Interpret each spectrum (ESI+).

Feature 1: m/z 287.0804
177.0670|100 "C7H14O3P+"
287.0817|23 "C9H21O6P2+ (precursor)"
97.0050|16 "CH6O3P+"
208.7686|12
81.0702|11 "C6H9+"
99.0801|7 "C6H11O+"
79.0543|4 "C6H7+"
What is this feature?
Tentatively CCC1(COP(C)(=O)OC)COP(C)(=O)OC1 or a related isomer (C9H20O6P2, [M+H]+). Likely class: Organooxygen compounds. Observed at 5.3 min.
Ranked candidates for C9H20O6P2 [M+H]+: CCC1(COP(C)(=O)OC)COP(C)(=O)OC1 0.48 | something else 0.52

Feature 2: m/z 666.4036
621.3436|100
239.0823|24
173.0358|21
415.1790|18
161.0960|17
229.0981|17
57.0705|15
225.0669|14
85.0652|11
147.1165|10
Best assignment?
By mass alone: 147.1165 C11H15+, 85.0652 C5H9O+, 57.0705 C4H9+. No confident formula. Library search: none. Observed at 5.3 min.

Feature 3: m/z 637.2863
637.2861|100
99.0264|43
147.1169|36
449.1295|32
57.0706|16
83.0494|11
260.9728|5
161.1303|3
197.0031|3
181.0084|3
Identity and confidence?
By mass alone: 147.1169 C11H15+, 83.0494 C5H7O+, 57.0706 C4H9+. No confident formula. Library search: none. Observed at 5.3 min.

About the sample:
Organism or sample type: Homo sapiens
Acquired on: Q-Exactive HF
Treatment: after mindfulness training
Time: after training
Dataset: Metabolomic and lipidomic analysis of mindfulness treatment
